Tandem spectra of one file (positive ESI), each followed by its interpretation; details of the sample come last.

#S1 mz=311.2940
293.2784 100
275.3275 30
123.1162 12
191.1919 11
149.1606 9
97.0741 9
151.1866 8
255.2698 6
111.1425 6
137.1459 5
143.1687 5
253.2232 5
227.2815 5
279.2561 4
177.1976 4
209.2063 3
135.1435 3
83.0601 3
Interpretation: Likely formula C20H38O2 ([M+H]+, ion C20H39O2+). Much of the strong signal is not assigned to this ion. Elutes at 26.6 min.

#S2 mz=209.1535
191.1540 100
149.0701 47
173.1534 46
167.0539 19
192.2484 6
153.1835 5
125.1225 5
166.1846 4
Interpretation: The ion is C13H21O2+. This scan alone may not settle the call. Much of the strong signal is not assigned to this ion. Elutes at 26.4 min.

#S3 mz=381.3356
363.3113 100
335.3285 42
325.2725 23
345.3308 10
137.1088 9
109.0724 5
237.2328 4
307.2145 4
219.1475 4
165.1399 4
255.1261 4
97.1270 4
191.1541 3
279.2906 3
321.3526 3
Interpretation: The ion is C24H45O3+. This scan alone may not settle the call. Much of the strong signal is not assigned to this ion. Elutes at 26.5 min.

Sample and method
Sample origin: Homo sapiens
Instrument: LTQ Orbitrap Velos
Preparation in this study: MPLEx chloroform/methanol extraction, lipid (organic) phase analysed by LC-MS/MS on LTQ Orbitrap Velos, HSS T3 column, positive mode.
Treatment: mock infection
Time: 24 h
Method: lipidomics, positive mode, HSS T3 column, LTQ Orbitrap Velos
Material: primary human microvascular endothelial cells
Extract: MPLEx chloroform phase (lipids)
Title: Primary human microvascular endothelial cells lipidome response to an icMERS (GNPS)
Keywords: omics, lipidomics, MERS-CoV
Accession: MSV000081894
